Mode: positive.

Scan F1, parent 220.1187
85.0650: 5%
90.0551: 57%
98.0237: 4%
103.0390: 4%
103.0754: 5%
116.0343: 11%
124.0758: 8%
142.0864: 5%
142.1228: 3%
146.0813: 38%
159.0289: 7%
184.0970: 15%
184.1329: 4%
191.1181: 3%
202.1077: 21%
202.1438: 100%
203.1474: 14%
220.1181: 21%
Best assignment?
[M+H]+ of C9H17NO5, probably pantothenic acid, CC(C)(CO)C(O)C(=O)NCCC(=O)O. Retention time: 0.6 min.
Fragment ions: 85.0650 C5H9O+ | 90.0551 C3H8NO2+ | 98.0237 C4H4NO2+ | 103.0754 C5H11O2+ (*C(O)C(C)(C)CO) | 116.0343 C4H6NO3+ (*C(=O)NCCC(=O)O) | 124.0758 C7H10NO+ | 142.0864 C7H12NO2+ | 146.0813 C6H12NO3+ (*NC(=O)C(O)C(C)(C)CO) | 184.0970 C9H14NO3+ | 202.1077 C9H16NO4+ | 220.1181 C9H18NO5+ (precursor)
Candidates for C9H17NO5 [M+H]+, with the chance of each: pantothenic acid, CC(C)(CO)C(O)C(=O)NCCC(=O)O: 0.84 | other: 0.16

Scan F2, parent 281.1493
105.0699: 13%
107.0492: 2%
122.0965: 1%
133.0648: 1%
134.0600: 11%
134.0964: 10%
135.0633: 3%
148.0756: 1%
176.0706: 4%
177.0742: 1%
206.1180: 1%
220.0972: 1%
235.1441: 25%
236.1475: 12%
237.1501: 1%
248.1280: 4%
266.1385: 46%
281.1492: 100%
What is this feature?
Ion formula probably C14H21N2O4+. Retention time: 0.7 min.

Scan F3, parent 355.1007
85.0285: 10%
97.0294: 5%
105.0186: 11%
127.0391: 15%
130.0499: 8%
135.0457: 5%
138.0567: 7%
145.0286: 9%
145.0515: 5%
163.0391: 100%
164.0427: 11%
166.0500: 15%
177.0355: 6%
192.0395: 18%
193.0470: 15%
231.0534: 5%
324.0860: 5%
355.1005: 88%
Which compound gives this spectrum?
Ion C14H20NaO9+, likely [M+Na]+ of C14H20O9; structure open. Class: Organooxygen compounds. A better scan would help confirm this. Retention time: 0.6 min.
Fragment ions: 85.0285 C4H5O2+ | 97.0294 C5H5O2+ | 105.0186 C3H5O4+ | 127.0391 C6H7O3+ | 145.0286 C9H5O2+ | 163.0391 C9H7O3+ | 192.0395 C8H9NaO4+• | 193.0470 C8H10NaO4+ | 355.1005 C14H20NaO9+ (precursor)
Candidates for C14H20O9 [M+Na]+, with the chance of each: Leonuriside A, COc1cc(O)cc(OC)c1OC1OC(CO)C(O)C(O)C1O: 0.09 | Koaburaside, COc1cc(OC2OC(CO)C(O)C(O)C2O)cc(OC)c1O: 0.05 | other: 0.86

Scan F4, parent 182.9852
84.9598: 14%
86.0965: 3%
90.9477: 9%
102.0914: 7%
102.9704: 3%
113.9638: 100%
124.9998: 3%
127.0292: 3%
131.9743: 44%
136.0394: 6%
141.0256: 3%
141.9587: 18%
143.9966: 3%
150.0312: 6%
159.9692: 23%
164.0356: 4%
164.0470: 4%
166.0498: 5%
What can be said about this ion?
Reads as inorganic or metal-containing ion. Retention time: 0.6 min.

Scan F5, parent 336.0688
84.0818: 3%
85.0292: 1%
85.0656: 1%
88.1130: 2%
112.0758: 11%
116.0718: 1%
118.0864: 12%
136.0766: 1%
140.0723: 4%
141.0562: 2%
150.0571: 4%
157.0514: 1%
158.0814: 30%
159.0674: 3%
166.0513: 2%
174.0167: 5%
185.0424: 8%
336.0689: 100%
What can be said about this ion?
Ion formula probably C13H15NNaO8+. Retention time: 0.6 min.
Fragment ions: 84.0818 C5H10N+ | 85.0292 C4H5O2+ | 112.0758 C6H10NO+ | 118.0864 C5H12NO2+ | 158.0814 C7H12NO3+ | 159.0674 C10H9NO+• | 174.0167 C7H5NNaO3+ | 185.0424 C6H10NaO5+ | 336.0689 C13H15NNaO8+ (precursor)

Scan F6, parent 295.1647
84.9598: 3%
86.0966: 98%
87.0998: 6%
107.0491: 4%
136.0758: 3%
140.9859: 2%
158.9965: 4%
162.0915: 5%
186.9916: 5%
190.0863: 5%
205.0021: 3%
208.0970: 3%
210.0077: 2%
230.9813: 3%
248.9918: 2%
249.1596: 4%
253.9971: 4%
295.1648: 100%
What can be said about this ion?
[M+H]+ of C15H22N2O4; a weak lead is H-Leu-Tyr-OH, CC(C)CC(N)C(=O)NC(Cc1ccc(O)cc1)C(=O)O or something close to it. A better scan would help confirm this. Retention time: 0.7 min.
Fragment ions: 86.0966 C5H12N+ | 162.0915 C10H12NO+ | 190.0863 C11H12NO2+ | 249.1596 C14H21N2O2+ | 295.1648 C15H23N2O4+ (precursor)
Candidates for C15H22N2O4 [M+H]+, with the chance of each: H-Leu-Tyr-OH, CC(C)CC(N)C(=O)NC(Cc1ccc(O)cc1)C(=O)O: 0.13 | Ile-Tyr, CCC(C)C(N)C(=O)NC(Cc1ccc(O)cc1)C(=O)O: 0.09 | other: 0.78

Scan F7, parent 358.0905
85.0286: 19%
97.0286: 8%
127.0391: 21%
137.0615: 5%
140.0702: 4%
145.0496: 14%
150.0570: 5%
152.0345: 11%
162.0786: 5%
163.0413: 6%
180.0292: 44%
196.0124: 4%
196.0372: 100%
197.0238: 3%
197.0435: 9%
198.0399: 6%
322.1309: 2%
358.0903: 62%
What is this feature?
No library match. No confident formula. Losses from the precursor: C6H10O5 to 196.0372. Low-mass fragments fit 127.0391 C6H7O3+, 97.0286 C5H5O2+, 85.0286 C4H5O2+. Retention time: 0.5 min.

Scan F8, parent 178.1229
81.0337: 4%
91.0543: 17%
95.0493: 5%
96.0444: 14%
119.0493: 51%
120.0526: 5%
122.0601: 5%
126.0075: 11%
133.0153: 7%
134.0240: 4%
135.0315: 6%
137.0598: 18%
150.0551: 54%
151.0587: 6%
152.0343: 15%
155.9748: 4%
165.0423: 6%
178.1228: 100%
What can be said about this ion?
Ion C11H16NO+, likely [M+H]+ of C11H15NO; structure open. Retention time: 0.6 min.

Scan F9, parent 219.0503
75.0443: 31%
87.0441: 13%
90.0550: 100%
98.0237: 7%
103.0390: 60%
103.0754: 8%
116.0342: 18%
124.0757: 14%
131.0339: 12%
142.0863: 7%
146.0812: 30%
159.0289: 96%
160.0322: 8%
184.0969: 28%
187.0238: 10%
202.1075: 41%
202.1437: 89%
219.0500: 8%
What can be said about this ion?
Ion formula probably C8H11O7+. A better scan would help confirm this. Some main peaks are unassigned, so the spectrum may be mixed. Retention time: 0.6 min.

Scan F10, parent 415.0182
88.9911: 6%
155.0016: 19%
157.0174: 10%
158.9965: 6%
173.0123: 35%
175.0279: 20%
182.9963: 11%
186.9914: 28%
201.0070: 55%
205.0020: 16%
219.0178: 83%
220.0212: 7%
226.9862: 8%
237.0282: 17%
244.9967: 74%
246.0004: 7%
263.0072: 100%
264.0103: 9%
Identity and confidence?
Reads as metal adduct ion. Retention time: 0.7 min.

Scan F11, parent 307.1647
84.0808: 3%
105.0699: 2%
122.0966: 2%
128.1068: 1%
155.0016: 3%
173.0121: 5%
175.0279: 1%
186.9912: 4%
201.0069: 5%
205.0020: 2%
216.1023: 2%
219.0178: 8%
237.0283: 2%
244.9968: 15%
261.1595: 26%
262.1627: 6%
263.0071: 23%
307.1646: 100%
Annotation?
Reads as calcium adduct ion (CaC10H27N4O4+). Retention time: 0.7 min.

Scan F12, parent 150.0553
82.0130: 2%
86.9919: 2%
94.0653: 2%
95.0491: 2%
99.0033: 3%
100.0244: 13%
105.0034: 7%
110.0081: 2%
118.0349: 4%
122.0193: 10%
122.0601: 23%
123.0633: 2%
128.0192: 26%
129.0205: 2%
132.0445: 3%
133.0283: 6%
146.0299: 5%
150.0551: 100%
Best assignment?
Ion formula probably C8H8NO2+. A better scan would help confirm this. Retention time: 0.6 min.

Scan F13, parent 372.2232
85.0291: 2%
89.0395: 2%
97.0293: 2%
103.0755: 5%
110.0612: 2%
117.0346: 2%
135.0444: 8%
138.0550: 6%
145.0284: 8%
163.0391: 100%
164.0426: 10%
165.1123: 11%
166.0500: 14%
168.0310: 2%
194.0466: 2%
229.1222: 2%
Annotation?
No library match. No confident formula. Low-mass fragments fit 138.0550 C7H8NO2+, 103.0755 C5H11O2+. Retention time: 0.6 min.

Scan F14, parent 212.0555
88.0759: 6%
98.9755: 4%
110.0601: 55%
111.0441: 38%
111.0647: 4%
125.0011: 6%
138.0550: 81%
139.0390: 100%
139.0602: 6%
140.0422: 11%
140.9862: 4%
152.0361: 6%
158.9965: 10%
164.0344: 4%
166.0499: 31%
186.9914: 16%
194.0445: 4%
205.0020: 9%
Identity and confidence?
[M+H]+ of C9H9NO5, probably DIMBOA, COc1ccc2c(c1)OC(O)C(=O)N2O. Retention time: 0.6 min.
Fragment ions: 110.0601 C6H8NO+ | 111.0441 C6H7O2+ | 138.0550 C7H8NO2+ | 139.0390 C7H7O3+ | 166.0499 C8H8NO3+
Candidates for C9H9NO5 [M+H]+, with the chance of each: DIMBOA, COc1ccc2c(c1)OC(O)C(=O)N2O: 0.73 | 2,5-dihydroxy-7-methoxy-4H-1,4-benzoxazin-3-one, COc1cc(O)c2c(c1)OC(O)C(=O)N2: 0.03 | other: 0.24

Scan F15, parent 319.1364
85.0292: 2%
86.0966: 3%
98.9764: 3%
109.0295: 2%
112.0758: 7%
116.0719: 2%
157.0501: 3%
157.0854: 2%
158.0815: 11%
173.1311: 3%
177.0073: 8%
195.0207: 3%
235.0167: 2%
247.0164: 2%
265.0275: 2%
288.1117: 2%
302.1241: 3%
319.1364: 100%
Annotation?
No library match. No confident formula. Low-mass fragments fit 158.0815 C7H12NO3+, 112.0758 C6H10NO+, 86.0966 C5H12N+, 85.0292 C4H5O2+. Possible markers: 86.0966 (leucine or isoleucine immonium). Retention time: 0.6 min.

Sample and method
Sample origin: Zea mays
Instrument: Q-Exactive
Preparation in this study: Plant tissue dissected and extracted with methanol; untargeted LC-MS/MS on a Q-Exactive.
This injection: treatment: untreated control; extract: methanol; material: corn plant tissue
Dataset: Corn-Bacillus Interaction V
Tags: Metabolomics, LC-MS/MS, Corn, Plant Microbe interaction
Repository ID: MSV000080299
